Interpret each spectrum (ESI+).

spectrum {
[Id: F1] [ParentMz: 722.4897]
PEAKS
* 251.0495;74
* 327.0747;236 "C18H16O4P+"
* 328.0808;93
* 383.1403;191
* 384.1471;78
* 393.2722;38
* 439.2038;231 "C26H32O4P+"
* 440.2090;72
* 495.2638;486 "C30H40O4P+"
* 496.2724;153 "C30H41O4P+•"
* 497.2735;53
* 551.3427;71
* 552.3415;56
* 607.3903;217 "C38H56O4P+"
* 608.3857;95 "C37H55NO4P+"
* 663.4522;753 "C42H64O4P+ (loss of C2H5NO)"
* 663.5286;65
* 664.4580;536 "C42H65O4P+•"
* 665.4731;118
* 685.4399;999
* 686.4370;334
* 686.5371;42
}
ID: Ion formula probably C44H69NO5P+. Confidence 0.58. Eluted at 9.6 min.

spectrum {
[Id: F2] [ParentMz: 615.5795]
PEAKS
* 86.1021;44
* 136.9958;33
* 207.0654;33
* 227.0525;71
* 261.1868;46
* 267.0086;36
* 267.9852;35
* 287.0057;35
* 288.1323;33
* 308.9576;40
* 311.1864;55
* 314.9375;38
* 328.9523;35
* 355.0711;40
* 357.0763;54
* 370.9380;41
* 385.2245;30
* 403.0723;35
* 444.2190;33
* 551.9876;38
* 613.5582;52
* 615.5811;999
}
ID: Ion formula C38H76N2NaO2+; adduct and structure open. This ion alone may not settle the call. Eluted at 9.7 min.

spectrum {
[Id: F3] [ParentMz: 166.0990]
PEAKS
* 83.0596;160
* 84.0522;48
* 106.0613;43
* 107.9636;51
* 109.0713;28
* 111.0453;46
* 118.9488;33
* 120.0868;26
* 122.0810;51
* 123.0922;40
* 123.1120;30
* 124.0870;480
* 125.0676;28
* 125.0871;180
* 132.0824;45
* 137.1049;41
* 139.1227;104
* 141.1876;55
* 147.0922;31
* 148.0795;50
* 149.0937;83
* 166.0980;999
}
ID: Losses from the precursor: C2H2O to 124.0870. Small ions: 123.0922 C7H11N2+. Eluted at 9.7 min.

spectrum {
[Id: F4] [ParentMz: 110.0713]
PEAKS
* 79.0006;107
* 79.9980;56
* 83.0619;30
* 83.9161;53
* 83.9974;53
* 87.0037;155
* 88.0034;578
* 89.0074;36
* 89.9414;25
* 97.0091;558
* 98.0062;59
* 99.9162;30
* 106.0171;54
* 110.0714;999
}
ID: Ion formula C5H8N3+; adduct and structure open. A better scan would help confirm this. Eluted at 9.8 min.

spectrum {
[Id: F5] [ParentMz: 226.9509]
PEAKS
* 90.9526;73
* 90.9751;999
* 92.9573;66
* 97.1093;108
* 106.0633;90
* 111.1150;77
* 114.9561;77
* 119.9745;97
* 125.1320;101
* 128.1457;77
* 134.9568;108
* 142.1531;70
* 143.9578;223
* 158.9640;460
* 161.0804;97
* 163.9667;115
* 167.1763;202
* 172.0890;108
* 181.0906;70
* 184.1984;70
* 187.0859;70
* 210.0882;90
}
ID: Ion formula probably C5H7O4S3+. A better scan would help confirm this. Much of the strong signal is not assigned to this ion. Eluted at 9.9 min.

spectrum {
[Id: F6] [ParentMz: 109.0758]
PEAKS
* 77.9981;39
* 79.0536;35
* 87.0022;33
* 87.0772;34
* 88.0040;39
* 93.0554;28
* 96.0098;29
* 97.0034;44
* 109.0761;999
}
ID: Ion formula probably C6H9N2+. Eluted at 9.9 min.

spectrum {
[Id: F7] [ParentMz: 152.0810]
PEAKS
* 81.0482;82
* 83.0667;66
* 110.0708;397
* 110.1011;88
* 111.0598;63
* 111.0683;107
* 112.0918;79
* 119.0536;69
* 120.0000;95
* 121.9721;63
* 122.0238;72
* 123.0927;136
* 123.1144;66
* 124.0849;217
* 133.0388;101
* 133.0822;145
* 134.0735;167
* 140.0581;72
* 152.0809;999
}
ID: Ion formula probably C7H10N3O+. A better scan would help confirm this. Eluted at 9.5 min.

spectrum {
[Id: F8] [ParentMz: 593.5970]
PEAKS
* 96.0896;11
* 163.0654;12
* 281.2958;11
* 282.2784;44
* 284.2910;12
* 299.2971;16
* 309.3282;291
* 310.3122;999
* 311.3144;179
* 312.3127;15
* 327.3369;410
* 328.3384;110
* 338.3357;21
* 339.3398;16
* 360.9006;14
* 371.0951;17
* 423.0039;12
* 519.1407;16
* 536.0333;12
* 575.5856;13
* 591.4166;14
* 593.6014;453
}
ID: Ion formula C38H77N2O2+; adduct and structure open. A better scan would help confirm this. Eluted at 9.6 min.

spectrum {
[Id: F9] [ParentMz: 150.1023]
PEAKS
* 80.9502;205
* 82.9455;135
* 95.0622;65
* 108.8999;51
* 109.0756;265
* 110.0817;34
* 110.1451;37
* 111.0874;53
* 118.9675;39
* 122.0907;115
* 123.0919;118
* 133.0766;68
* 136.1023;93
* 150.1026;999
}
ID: Ion formula probably C8H12N3+. A better scan would help confirm this. Eluted at 9.9 min.

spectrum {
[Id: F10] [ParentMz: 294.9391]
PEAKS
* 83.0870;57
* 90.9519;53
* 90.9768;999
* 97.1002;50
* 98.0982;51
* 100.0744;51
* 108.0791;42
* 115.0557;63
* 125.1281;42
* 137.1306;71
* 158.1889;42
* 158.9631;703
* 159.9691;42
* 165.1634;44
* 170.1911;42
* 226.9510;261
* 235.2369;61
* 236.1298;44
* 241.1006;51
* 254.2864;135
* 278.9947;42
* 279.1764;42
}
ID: Probably not a sample metabolite as such: salt cluster ion, C4O4F6Na3+. Confidence 0.97. Eluted at 10.0 min.

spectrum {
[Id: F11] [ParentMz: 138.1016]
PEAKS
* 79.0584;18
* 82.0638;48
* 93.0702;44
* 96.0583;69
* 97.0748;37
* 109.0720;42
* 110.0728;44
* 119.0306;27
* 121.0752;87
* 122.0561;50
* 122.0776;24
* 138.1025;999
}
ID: Ion formula probably C7H12N3+. A better scan would help confirm this. Eluted at 9.9 min.

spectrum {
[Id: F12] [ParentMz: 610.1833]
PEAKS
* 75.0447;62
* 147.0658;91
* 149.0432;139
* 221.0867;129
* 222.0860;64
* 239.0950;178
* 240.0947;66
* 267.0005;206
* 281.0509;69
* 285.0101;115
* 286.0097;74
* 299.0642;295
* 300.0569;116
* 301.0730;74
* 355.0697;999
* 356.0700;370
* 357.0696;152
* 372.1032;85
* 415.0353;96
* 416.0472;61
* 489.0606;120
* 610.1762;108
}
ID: Reads as siloxane background ion. A better scan would help confirm this. Confidence 0.93. Eluted at 9.4 min.

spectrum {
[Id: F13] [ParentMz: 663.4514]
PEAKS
* 147.1180;36
* 175.0166;39
* 195.1018;35
* 251.0466;175
* 252.0523;42
* 307.1121;48 "C23H15O+"
* 327.0781;330
* 328.0831;76
* 383.1394;680 "C22H24O4P+"
* 384.1394;103
* 439.2055;999
* 440.2066;238
* 495.2647;808 "C30H40O4P+"
* 496.2673;236
* 551.3232;350 "C34H48O4P+"
* 552.3304;118 "C34H49O4P+•"
* 553.3348;42
* 607.3879;615 "C38H56O4P+ (loss of C4H8)"
* 608.3936;284
* 609.3953;77
* 609.4261;56
* 663.4526;960 "precursor"
}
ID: [M+H]+ of C42H63O4P, probably Tris(2,4-di-tert-butylphenyl)phosphate, CC(C)(C)c1ccc(OP(=O)(Oc2ccc(C(C)(C)C)cc2C(C)(C)C)Oc2ccc(C(C)(C)C)cc2C(C)(C)C)c(C(C)(C)C)c1. Class: Organic phosphoric acids and derivatives. Confidence 0.81. Eluted at 9.6 min.
Possible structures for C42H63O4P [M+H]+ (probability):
Tris(2,4-di-tert-butylphenyl)phosphate, CC(C)(C)c1ccc(OP(=O)(Oc2ccc(C(C)(C)C)cc2C(C)(C)C)Oc2ccc(C(C)(C)C)cc2C(C)(C)C)c(C(C)(C)C)c1 81%
none of these 19%

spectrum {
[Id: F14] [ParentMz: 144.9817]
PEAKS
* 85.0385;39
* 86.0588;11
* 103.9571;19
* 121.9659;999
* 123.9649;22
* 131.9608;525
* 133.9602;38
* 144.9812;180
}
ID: Reads as inorganic or metal-containing ion. Confidence 0.80. Eluted at 9.9 min.

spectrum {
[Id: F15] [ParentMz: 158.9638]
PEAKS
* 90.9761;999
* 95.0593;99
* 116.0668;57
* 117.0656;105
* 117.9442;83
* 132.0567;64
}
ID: Probably not a sample metabolite as such: salt cluster ion, C2H2O4Na3+. Confidence 0.97. Eluted at 10.0 min.

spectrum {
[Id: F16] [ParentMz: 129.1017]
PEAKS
* 84.0823;161
* 85.0396;168 "C3H5N2O+ (loss of C3H8)"
* 86.0775;67
* 86.0919;55
* 87.0914;513 "C4H11N2+ (loss of C2H2O)"
* 88.0784;172
* 129.1015;999 "precursor"
}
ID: Ion formula C6H13N2O+; adduct and structure open. A better scan would help confirm this. Confidence 0.97. Eluted at 10.0 min.

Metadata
Instrument: maXis
Study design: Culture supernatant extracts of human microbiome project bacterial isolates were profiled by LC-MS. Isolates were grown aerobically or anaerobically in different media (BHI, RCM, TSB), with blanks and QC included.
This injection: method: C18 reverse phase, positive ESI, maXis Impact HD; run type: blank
Dataset: HMP cultures full set
Tags: bacteria, cultures, gut
